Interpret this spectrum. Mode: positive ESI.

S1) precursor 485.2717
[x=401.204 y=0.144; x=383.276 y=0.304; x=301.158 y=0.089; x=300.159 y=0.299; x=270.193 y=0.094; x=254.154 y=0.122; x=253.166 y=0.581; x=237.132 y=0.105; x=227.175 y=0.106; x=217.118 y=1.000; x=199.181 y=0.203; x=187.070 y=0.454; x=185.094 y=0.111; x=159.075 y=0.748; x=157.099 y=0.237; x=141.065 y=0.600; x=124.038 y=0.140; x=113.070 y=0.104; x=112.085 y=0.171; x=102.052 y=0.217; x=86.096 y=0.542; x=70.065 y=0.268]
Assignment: Likely formula C21H36N6O7 ([M+H]+, ion C21H37N6O7+). A better scan would help confirm this. It comes off at 2.8 min.
Assigned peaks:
401.204: C17H29N4O7+
383.276: C18H35N6O3+
300.159: C18H22NO3+
270.193: C12H24N5O2+
254.154: C17H20NO+
253.166: C12H21N4O2+
237.132: C10H21O6+
227.175: C12H23N2O2+
199.181: C11H23N2O+
187.070: C7H11N2O4+
185.094: C11H11N3+•
159.075: C6H11N2O3+
141.065: C6H9N2O2+
124.038: C6H6NO2+
113.070: C5H9N2O+
86.096: C5H12N+
70.065: C4H8N+

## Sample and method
Species: Acinonyx jubatus
Instrument: maXis
Study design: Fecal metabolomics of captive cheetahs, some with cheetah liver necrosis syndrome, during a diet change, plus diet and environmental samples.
Material: feces
Health: healthy
Dataset: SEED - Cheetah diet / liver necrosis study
Tags: cheetah, liver, diet, food, fecal
